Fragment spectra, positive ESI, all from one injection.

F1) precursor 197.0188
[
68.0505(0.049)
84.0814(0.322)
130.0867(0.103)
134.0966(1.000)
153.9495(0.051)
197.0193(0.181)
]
Unknown. It comes off at 83 s.

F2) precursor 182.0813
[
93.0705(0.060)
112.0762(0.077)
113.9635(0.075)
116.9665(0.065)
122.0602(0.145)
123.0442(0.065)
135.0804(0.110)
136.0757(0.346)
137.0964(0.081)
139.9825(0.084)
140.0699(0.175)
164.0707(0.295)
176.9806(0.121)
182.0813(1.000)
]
Likely formula C9H11NO3 ([M+H]+, ion C9H12NO3+). Estimated probability 0.83. It comes off at 132 s.
Peak assignments: 182.0813 precursor | 164.0707 C9H10NO2+ (H2O lost) | 136.0757 C8H10NO+ (CH2O2 lost) | 123.0442 C7H7O2+ (C2H5NO lost) | 122.0602 C7H8NO+ (C2H4O2 lost) | 112.0762 C6H10NO+ (C3H2O2 lost) | 93.0705 C7H9+ (C2H3NO3 lost)

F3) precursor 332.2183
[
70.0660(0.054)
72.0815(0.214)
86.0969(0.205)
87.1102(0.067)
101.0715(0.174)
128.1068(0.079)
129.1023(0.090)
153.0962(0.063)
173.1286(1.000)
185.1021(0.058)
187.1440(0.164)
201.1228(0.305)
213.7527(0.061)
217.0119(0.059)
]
Likely formula C15H29N3O5 ([M+H]+, ion C15H30N3O5+). Estimated probability 0.97. It comes off at 121 s.
Peak assignments: 187.1440 C9H19N2O2+ (C6H11NO3 lost) | 173.1286 C8H17N2O2+ (C7H13NO3 lost) | 129.1023 C6H13N2O+ | 128.1068 C7H14NO+ | 101.0715 C4H9N2O+ | 86.0969 C5H12N+ | 72.0815 C4H10N+ | 70.0660 C4H8N+
Structure candidates for C15H29N3O5 [M+H]+, most likely first: Thr-Val-Leu, CC(C)CC(NC(=O)C(NC(=O)C(N)C(C)O)C(C)C)C(=O)O, p=21% | Thr-Val-Ile, CCC(C)C(NC(=O)C(NC(=O)C(N)C(C)O)C(C)C)C(=O)O, p=9% | other, p=70%

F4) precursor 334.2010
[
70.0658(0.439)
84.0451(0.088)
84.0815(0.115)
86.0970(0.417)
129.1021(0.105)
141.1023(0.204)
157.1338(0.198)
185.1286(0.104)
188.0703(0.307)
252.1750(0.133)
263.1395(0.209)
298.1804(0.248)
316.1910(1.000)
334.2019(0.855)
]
[M+H]+ of C19H27NO4; best candidate, uncertain: Drotebanol, COc1ccc2c(c1OC)C13CCN(C)C(C2)C1(O)CCC(O)C3. Likely class: Phenanthrenes and derivatives. Estimated probability 0.53. It comes off at 133 s.
Peak assignments: 334.2019 precursor | 316.1910 C19H26NO3+ (H2O lost) | 298.1804 C19H24NO2+ (2 H2O lost) | 252.1750 C18H22N+ (CH6O4 lost) | 188.0703 C11H10NO2+ (C8H18O2 lost) | 86.0970 C5H12N+ | 84.0815 C5H10N+ | 84.0451 C4H6NO+ | 70.0658 C4H8N+
Structure candidates for C19H27NO4 [M+H]+, most likely first: Drotebanol, COc1ccc2c(c1OC)C13CCN(C)C(C2)C1(O)CCC(O)C3, p=53% | other, p=47%

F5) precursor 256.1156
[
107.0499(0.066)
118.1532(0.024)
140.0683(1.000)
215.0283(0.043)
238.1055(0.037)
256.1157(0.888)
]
Tentative composition C10H19NNaO5+. This scan alone may not settle the call. Estimated probability 0.76. It comes off at 91 s.
Peak assignments: 256.1157 precursor | 140.0683 C5H11NNaO2+ (C5H8O3 lost) | 107.0499 C7H7O+ (C3H12NNaO4 lost)

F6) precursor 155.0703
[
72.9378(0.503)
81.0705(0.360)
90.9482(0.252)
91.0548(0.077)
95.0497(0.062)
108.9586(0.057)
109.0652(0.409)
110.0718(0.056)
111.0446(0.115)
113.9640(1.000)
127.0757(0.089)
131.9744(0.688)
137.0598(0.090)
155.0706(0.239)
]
Ion formula C8H11O3+; adduct and structure open. Much of the strong signal is not assigned to this ion. It comes off at 125 s.

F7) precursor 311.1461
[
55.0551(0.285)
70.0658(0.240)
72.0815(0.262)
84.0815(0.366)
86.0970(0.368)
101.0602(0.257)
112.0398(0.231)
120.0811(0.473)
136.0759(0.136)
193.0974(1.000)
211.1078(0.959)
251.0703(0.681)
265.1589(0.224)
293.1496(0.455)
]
Low-mass fragments fit 136.0759 C8H10NO+, 101.0602 C5H9O2+, 86.0970 C5H12N+, 84.0815 C5H10N+. It comes off at 137 s.

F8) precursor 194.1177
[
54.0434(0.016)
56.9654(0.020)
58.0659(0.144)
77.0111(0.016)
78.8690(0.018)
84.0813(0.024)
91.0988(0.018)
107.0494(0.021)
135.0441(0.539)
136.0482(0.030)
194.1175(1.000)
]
[M]+ of C11H16NO2; best candidate, uncertain: (4-carboxyphenyl)methyl-trimethylazanium, C[N+](C)(C)Cc1ccc(C(=O)O)cc1. Estimated probability 0.57. It comes off at 132 s.
Peak assignments: 194.1175 precursor | 135.0441 C8H7O2+ (C3H9N lost) | 84.0813 C5H10N+ (C6H6O2 lost) | 58.0659 C3H8N+ (C8H8O2 lost)
Structure candidates for C11H16NO2 [M]+, most likely first: (4-carboxyphenyl)methyl-trimethylazanium, C[N+](C)(C)Cc1ccc(C(=O)O)cc1, p=57% | (3-carboxyphenyl)methyl-trimethylazanium, C[N+](C)(C)Cc1cccc(C(=O)O)c1, p=6% | other, p=37%

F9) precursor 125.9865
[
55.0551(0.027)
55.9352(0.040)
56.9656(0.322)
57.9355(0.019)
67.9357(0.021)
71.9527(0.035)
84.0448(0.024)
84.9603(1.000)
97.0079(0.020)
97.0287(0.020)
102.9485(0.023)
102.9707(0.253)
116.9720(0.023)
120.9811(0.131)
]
Probably not a sample metabolite as such: calcium adduct ion, CaC3H4NO2+. Estimated probability 0.65. It comes off at 106 s.

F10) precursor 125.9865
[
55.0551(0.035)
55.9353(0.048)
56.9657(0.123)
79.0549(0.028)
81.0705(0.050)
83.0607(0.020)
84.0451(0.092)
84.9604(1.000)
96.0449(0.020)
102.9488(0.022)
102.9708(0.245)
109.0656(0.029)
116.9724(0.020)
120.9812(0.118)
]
Probably not a sample metabolite as such: calcium adduct ion, CaC3H4NO2+. Estimated probability 0.65. It comes off at 136 s.

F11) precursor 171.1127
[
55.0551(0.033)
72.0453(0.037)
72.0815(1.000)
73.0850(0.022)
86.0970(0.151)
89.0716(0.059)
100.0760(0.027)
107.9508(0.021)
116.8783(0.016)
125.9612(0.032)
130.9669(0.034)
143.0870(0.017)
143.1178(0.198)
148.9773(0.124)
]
Likely formula C8H14N2O2 ([M+H]+, ion C8H15N2O2+). Estimated probability 0.71. It comes off at 125 s.
Peak assignments: 143.1178 C7H15N2O+ (CO lost) | 89.0716 C3H9N2O+ (C5H6O lost) | 86.0970 C5H12N+ (C3H3NO2 lost) | 72.0815 C4H10N+ (C4H5NO2 lost)
Structure candidates for C8H14N2O2 [M+H]+, most likely first: 2-methyl-5-propan-2-yl-2,5-dihydropyrazine-3,6-diol, CC1N=C(O)C(C(C)C)N=C1O, p=10% | 3-(2-methylpropyl)piperazine-2,5-dione, CC(C)CC1NC(=O)CNC1=O, p=4% | other, p=86%

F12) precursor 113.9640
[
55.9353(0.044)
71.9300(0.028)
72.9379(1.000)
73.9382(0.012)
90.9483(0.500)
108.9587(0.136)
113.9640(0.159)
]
Probably not a sample metabolite as such: iron adduct ion, FeC2H4NO+. Estimated probability 0.97. It comes off at 100 s.

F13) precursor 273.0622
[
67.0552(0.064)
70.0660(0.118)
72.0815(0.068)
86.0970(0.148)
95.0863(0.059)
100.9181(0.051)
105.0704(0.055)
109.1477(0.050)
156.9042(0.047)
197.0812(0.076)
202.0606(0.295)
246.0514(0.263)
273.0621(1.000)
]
Tentative composition C12H9N4O4+. This scan alone may not settle the call. It comes off at 136 s.

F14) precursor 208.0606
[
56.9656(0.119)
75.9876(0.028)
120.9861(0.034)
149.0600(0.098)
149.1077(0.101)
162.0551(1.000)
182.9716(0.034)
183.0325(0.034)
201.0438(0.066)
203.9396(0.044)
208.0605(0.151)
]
Likely formula C10H9NO4 ([M+H]+, ion C10H10NO4+). Estimated probability 0.89. It comes off at 83 s.
Peak assignments: 208.0605 precursor | 162.0551 C9H8NO2+ (CH2O2 lost) | 149.0600 C9H9O2+ (CHNO2 lost)
Structure candidates for C10H9NO4 [M+H]+, most likely first: JS-1, O=C(O)C1Cc2cc(O)c(O)cc2C=N1, p=7% | O=C1NC(C(=O)O)Cc2ccc(O)cc21, p=6% | 2-(5,6-dihydroxy-1H-indol-3-yl)acetic acid, O=C(O)Cc1c[nH]c2cc(O)c(O)cc12, p=3% | other, p=84%

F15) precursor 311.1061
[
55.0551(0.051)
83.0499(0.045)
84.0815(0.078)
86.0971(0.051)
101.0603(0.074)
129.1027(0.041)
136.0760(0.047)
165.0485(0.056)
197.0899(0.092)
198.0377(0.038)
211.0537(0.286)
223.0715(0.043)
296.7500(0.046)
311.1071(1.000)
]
Precursor loses C6H10O4 to 165.0485. Low-mass fragments fit 136.0760 C8H10NO+, 129.1027 C6H13N2O+, 101.0603 C5H9O2+, 86.0971 C5H12N+, 84.0815 C5H10N+, 83.0499 C5H7O+. It comes off at 127 s.

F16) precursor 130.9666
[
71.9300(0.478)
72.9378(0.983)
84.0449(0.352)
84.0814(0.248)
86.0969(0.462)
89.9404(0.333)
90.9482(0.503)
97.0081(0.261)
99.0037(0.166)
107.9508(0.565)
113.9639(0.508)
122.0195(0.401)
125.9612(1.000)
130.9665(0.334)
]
Probably not a sample metabolite as such: iron adduct ion, FeC2H5NO2+. Estimated probability 0.97. It comes off at 131 s.

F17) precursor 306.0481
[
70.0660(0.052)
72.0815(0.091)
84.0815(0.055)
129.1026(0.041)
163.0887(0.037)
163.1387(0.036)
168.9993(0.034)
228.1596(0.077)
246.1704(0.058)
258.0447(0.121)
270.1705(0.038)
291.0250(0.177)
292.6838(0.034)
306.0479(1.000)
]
Precursor loses CH4S to 258.0447. It comes off at 136 s.

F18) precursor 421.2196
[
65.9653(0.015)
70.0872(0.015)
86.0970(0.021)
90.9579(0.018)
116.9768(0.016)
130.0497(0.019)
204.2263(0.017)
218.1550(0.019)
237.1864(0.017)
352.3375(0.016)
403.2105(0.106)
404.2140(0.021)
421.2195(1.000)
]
Precursor loses H2O to 403.2105. Low-mass fragments fit 86.0970 C5H12N+. It comes off at 113 s.

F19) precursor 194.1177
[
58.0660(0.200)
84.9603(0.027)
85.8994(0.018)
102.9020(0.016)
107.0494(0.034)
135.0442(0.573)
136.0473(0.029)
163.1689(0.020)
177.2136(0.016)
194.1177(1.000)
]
[M]+ of C11H16NO2; best candidate, uncertain: (4-carboxyphenyl)methyl-trimethylazanium, C[N+](C)(C)Cc1ccc(C(=O)O)cc1. Estimated probability 0.57. It comes off at 101 s.
Peak assignments: 194.1177 precursor | 135.0442 C8H7O2+ (C3H9N lost) | 107.0494 C7H7O+ (C4H9NO lost) | 58.0660 C3H8N+ (C8H8O2 lost)
Structure candidates for C11H16NO2 [M]+, most likely first: (4-carboxyphenyl)methyl-trimethylazanium, C[N+](C)(C)Cc1ccc(C(=O)O)cc1, p=57% | (3-carboxyphenyl)methyl-trimethylazanium, C[N+](C)(C)Cc1cccc(C(=O)O)c1, p=6% | other, p=37%

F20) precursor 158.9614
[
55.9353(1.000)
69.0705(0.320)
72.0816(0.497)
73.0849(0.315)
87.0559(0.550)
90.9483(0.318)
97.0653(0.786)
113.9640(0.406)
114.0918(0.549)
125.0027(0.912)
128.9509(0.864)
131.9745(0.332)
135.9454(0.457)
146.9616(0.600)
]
Probably not a sample metabolite as such: iron adduct ion, FeC3H5NO3+. Estimated probability 0.97. It comes off at 126 s.

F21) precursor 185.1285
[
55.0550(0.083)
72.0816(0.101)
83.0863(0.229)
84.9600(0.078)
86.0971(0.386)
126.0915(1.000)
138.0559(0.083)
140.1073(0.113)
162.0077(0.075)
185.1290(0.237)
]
Likely formula C9H16N2O2 ([M+H]+, ion C9H17N2O2+). Estimated probability 0.72. It comes off at 96 s.
Peak assignments: 185.1290 precursor | 140.1073 C8H14NO+ (CH3NO lost) | 126.0915 C7H12NO+ (C2H5NO lost) | 86.0971 C5H12N+ (C4H5NO2 lost) | 83.0863 C6H11+ (C3H6N2O2 lost) | 72.0816 C4H10N+ (C5H7NO2 lost) | 55.0550 C4H7+ (C5H10N2O2 lost)

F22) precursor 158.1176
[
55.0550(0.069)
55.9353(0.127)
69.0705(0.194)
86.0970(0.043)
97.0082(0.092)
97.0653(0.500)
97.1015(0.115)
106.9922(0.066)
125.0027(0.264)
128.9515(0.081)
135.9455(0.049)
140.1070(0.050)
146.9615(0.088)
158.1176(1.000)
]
Ion formula C8H16NO2+; adduct and structure open. This scan alone may not settle the call. Estimated probability 0.94. It comes off at 117 s.
Peak assignments: 158.1176 precursor | 140.1070 C8H14NO+ (H2O lost) | 97.1015 C7H13+ (CH3NO2 lost) | 97.0653 C6H9O+ (C2H7NO lost) | 86.0970 C5H12N+ (C3H4O2 lost) | 69.0705 C5H9+ (C3H7NO2 lost) | 55.0550 C4H7+ (C4H9NO2 lost)

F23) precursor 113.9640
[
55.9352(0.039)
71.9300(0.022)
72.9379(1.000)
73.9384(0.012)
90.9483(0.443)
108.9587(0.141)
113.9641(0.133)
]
Probably not a sample metabolite as such: iron adduct ion, FeC2H4NO+. Estimated probability 0.97. It comes off at 134 s.

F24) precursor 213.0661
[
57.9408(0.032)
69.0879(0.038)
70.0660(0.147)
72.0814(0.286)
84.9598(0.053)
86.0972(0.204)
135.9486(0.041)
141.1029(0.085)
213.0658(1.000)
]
Low-mass fragments fit 72.0814 C4H10N+. It comes off at 124 s.

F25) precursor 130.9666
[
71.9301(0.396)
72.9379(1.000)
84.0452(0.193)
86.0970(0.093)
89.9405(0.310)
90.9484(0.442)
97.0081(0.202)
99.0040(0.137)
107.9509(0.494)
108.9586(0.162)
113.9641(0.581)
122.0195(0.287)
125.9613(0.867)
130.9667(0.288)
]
Reads as inorganic or metal-containing ion. Estimated probability 0.80. It comes off at 92 s.

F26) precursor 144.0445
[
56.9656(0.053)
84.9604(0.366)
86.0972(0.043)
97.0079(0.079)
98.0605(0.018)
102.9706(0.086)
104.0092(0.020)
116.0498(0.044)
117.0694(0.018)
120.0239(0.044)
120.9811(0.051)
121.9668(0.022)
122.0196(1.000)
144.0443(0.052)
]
Tentative composition C9H6NO+. This scan alone may not settle the call. Much of the strong signal is not assigned to this ion. It comes off at 92 s.

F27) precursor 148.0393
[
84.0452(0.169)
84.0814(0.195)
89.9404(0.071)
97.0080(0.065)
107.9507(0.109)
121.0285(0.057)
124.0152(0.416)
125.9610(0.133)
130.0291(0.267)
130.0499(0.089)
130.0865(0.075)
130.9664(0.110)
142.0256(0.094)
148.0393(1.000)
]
Ion formula C8H6NO2+; adduct and structure open. It comes off at 120 s.

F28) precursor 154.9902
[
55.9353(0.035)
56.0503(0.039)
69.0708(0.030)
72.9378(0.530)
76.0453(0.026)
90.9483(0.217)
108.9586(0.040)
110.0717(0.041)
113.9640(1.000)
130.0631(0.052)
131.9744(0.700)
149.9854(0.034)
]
Reads as inorganic or metal-containing ion. Estimated probability 0.80. It comes off at 111 s.

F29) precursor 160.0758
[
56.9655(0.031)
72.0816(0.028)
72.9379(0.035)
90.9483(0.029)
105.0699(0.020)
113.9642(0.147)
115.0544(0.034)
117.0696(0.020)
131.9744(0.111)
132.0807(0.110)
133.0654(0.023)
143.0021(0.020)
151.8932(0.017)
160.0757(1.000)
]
Ion formula C10H10NO+; adduct and structure open. It comes off at 108 s.

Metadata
Source: Rattus norvegicus
MS platform: Q Exactive
Run details: time: time point 2; strain: Sprague Dawley; method: C18 reverse phase, positive mode, Q Exactive; latitude and longitude as deposited: 42.06 N, 87.67 W; material: feces; extract: methanol-water methanol-water (1:1); treatment: control diet
Data set: ONR Primary - Stool and Plasma
